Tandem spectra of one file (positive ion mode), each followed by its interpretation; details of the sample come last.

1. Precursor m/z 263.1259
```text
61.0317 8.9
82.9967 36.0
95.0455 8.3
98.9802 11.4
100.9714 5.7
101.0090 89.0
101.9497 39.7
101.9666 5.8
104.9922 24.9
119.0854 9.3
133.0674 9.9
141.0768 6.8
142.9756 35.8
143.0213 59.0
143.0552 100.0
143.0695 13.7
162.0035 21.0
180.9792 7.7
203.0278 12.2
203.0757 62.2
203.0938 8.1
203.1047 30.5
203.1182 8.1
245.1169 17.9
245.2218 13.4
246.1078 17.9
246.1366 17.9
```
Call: Best ion formula, uncertain: C15H19O4+. This spectrum alone may not be enough to confirm it. Some main peaks are unassigned, so the spectrum may be mixed. It comes off at 1.2 min.

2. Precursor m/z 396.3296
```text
89.0594 8.8 = C4H9O2+
133.0862 9.5 = C6H13O3+
239.1501 10.3
379.3033 100.0 = C20H43O6+
396.3304 45.1 = C20H46NO6+ precursor
```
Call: C20H46NO6+; most likely C20H42O6 as [M+NH4]+. No structure assigned. Likely class: Organooxygen compounds. This scan alone may not settle the call. It comes off at 1.2 min.
Chance of each structure for C20H42O6 [M+NH4]+: 2-[2-[2-[2-(2-decoxyethoxy)ethoxy]ethoxy]ethoxy]ethanol, CCCCCCCCCCOCCOCCOCCOCCOCCO (0.28) | CC(C)CCCCCCCOCCOCCOCCOCCOCCO (0.09) | CCCCCCC(C)CCOCCOCCOCCOCCOCCO (0.04) | CCCCC(C)CCCCOCCOCCOCCOCCOCCO (0.04) | CCCCCCCC(C)COCCOCCOCCOCCOCCO (0.04) | other (0.51)

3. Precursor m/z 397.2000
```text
91.0552 1.7
95.0503 2.4
101.0236 4.7 = C4H5O3+
105.0720 1.5
107.0860 9.8 = C8H11+
111.0443 2.0 = C6H7O2+
119.0855 15.0 = C9H11+
129.0540 2.8 = C6H9O3+
133.0639 15.1 = C9H9O+
133.1018 2.1 = C10H13+
135.0802 28.4 = C9H11O+
145.0999 3.4 = C11H13+
149.0959 4.5 = C10H13O+
156.0914 1.4
157.0994 3.2
161.0950 3.0 = C11H13O+
171.1171 3.3 = C13H15+
173.0965 2.1 = C12H13O+
199.1112 5.6 = C14H15O+
207.1001 28.5 = C12H15O3+
217.1235 2.7
263.1268 25.5 = C15H19O4+
397.1993 100.0 = C24H29O5+ precursor
```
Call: Best ion formula, uncertain: C24H29O5+. It comes off at 1.2 min.
Chance of each structure for C24H30O6 [M+H-H2O]+: Dimethyldibenzylidene sorbitol, Cc1ccc(C2OC3COC(c4ccc(C)c(C)c4)OC3C(C(O)CO)O2)cc1C (0.10) | Cc1cc(C)cc(C2OC3COC(c4cc(C)cc(C)c4)OC3C(C(O)CO)O2)c1 (0.03) | other (0.87)

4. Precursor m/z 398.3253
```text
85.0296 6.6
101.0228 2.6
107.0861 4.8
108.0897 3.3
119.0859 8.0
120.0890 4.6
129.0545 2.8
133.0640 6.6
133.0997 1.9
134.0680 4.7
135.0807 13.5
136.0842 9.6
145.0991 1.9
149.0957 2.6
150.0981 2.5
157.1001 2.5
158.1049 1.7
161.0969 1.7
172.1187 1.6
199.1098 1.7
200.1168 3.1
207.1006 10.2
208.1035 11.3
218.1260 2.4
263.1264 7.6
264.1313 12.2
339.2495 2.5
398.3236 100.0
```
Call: Best ion formula, uncertain: C23H44NO4+. It comes off at 1.2 min.

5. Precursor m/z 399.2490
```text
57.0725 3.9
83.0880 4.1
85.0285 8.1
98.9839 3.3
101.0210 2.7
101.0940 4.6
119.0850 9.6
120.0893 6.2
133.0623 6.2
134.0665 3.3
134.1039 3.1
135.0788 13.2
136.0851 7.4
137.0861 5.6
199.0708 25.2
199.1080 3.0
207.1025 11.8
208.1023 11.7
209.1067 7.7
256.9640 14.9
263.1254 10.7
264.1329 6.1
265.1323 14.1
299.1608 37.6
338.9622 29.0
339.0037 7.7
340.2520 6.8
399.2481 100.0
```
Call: [M+H]+ of C18H39O7P; best candidate, uncertain: Tri(butoxyethyl)phosphate, CCCCOCCOP(=O)(OCCOCCCC)OCCOCCCC. It comes off at 1.2 min.

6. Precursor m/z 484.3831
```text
85.0997 3.4
88.1135 10.6
89.0613 5.8
133.0841 6.0
177.1122 5.5 = C8H17O4+
273.2371 2.6
327.1968 4.7
327.2180 3.3
465.8631 2.2
467.3562 52.8 = C24H51O8+
484.3837 100.0 = C24H54NO8+ precursor
```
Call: Best ion formula, uncertain: C24H54NO8+. This spectrum alone may not be enough to confirm it. It comes off at 1.2 min.
Chance of each structure for C24H50O8 [M+NH4]+: CCCCCCCCCCC(O)COCCOCCOCCOCCOCCOCCO (0.31) | other (0.69)

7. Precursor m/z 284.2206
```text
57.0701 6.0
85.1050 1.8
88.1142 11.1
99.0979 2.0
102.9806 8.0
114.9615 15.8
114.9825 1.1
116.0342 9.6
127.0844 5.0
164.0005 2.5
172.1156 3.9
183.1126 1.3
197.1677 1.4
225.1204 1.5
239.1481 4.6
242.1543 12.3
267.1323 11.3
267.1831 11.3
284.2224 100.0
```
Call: Small ions: 116.0342 C4H6NO3+, 57.0701 C4H9+. No formula scored well. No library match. It comes off at 1.2 min.

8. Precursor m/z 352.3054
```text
89.0590 9.1
133.0837 7.5
177.1124 7.2
195.1259 12.0
335.2775 100.0 = C18H39O5+
352.3056 24.7 = C18H42NO5+ precursor
```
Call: Best ion formula, uncertain: C18H42NO5+. This spectrum alone may not be enough to confirm it. It comes off at 1.2 min.
Chance of each structure for C18H38O5 [M+NH4]+: 2-[2-[2-(2-decoxyethoxy)ethoxy]ethoxy]ethanol, CCCCCCCCCCOCCOCCOCCOCCO (0.17) | 2-[2-[2-(2-decan-2-yloxyethoxy)ethoxy]ethoxy]ethanol, CCCCCCCCC(C)OCCOCCOCCOCCO (0.10) | other (0.73)

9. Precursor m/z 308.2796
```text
89.0604 17.0
133.0832 10.2
147.0819 6.3
151.0955 36.4 = C6H15O4+
229.2170 7.9
291.2518 100.0 = C16H35O4+
308.2801 24.6 = C16H38NO4+ precursor
```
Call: Best ion formula, uncertain: C16H38NO4+. It comes off at 1.3 min.
Chance of each structure for C16H34O4 [M+NH4]+: 2-[2-(2-decoxyethoxy)ethoxy]ethanol, CCCCCCCCCCOCCOCCOCCO (0.20) | 2-[2-[2-(3-methylnonoxy)ethoxy]ethoxy]ethanol, CCCCCCC(C)CCOCCOCCOCCO (0.04) | 2-[2-[2-(8-methylnonoxy)ethoxy]ethoxy]ethanol, CC(C)CCCCCCCOCCOCCOCCO (0.04) | 2-[2-[2-(2-methylnonoxy)ethoxy]ethoxy]ethanol, CCCCCCCC(C)COCCOCCOCCO (0.03) | other (0.69)

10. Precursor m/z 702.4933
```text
227.2005 38.2 = C14H27O2+
229.1397 1.9
640.1572 4.7
702.4924 100.0 = C41H68NO8+ precursor
```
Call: Best ion formula, uncertain: C41H68NO8+. It comes off at 1.3 min.

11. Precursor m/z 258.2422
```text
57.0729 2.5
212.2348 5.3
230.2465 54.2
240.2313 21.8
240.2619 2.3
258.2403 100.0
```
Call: Neutral losses: H2O to 240.2313, CO to 230.2465. Ranked ion formulas (unconfirmed): C15H32NO2+, score 0.93. If right, neutral C15H31NO2, [M+H]+. Assuming C15H32NO2+: assigned ions: 240.2313 C15H30NO+, 230.2465 C14H32NO+. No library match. It comes off at 1.3 min.

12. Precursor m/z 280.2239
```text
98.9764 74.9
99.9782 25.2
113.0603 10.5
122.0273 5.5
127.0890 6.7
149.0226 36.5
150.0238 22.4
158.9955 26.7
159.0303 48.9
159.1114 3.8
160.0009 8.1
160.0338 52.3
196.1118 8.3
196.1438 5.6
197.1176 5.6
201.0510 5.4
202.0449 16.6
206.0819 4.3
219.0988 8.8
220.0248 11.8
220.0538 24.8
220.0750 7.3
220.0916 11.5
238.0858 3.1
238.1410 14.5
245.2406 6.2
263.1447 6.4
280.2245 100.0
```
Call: Best ion formula, uncertain: C15H31NNaO2+. Another ion of the same compound would help confirm this. Some main peaks are unassigned, so the spectrum may be mixed. It comes off at 1.3 min.

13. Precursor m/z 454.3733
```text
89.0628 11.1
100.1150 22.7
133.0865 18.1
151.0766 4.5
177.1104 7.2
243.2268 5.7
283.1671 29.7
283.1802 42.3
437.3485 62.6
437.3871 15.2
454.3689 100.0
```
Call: Neutral losses: NH3 to 437.3485. Small ions: 133.0865 C6H13O3+. Possible markers: 133.0865 (polyethylene glycol unit). No formula scored well. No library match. It comes off at 1.3 min.

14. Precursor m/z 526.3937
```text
227.1990 100.0 = C14H27O2+
509.3541 10.2
509.3701 15.3 = C26H53O9+
526.3942 29.1 = C26H56NO9+ precursor
```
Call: [M+NH4]+ of C26H52O9; probably CCCCCCCCCCCC(=O)OCCOCCOCCOCCOCCOCCOCCO or a near isomer. Likely class: Fatty Acyls. It comes off at 1.3 min.
Chance of each structure for C26H52O9 [M+NH4]+: CCCCCCCCCCCC(=O)OCCOCCOCCOCCOCCOCCOCCO (0.73) | other (0.27)

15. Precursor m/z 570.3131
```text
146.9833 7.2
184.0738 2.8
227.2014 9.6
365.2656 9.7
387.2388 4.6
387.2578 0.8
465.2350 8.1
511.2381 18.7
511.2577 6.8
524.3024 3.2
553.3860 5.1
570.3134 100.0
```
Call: The ion is C27H50NNaO8P+. It comes off at 1.4 min.

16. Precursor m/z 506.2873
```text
365.2668 100.0 = C22H37O4+
489.2254 15.6
506.2853 45.2 = C24H45NO8P+ precursor
```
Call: Best ion formula, uncertain: C24H45NO8P+. Likely class: Glycerophospholipids. It comes off at 1.4 min.

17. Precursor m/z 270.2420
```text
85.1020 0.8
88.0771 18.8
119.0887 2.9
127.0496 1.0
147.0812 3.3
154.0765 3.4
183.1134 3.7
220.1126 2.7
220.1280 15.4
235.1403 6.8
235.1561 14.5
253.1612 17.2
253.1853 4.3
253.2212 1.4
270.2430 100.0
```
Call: Best ion formula, uncertain: C16H32NO2+. It comes off at 1.4 min.

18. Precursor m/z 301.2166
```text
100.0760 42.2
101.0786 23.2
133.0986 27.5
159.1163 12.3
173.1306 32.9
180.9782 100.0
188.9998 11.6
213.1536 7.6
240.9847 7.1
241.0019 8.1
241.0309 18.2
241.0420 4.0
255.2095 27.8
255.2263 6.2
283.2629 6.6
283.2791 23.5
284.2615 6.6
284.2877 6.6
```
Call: Best ion formula, uncertain: C20H29O2+. This scan alone may not settle the call. It comes off at 1.4 min.

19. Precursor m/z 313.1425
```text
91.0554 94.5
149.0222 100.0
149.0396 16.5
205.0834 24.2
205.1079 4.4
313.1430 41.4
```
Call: The ion is C19H21O4+. This scan alone may not settle the call. It comes off at 1.4 min.

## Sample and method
Study organism: Homo sapiens
Data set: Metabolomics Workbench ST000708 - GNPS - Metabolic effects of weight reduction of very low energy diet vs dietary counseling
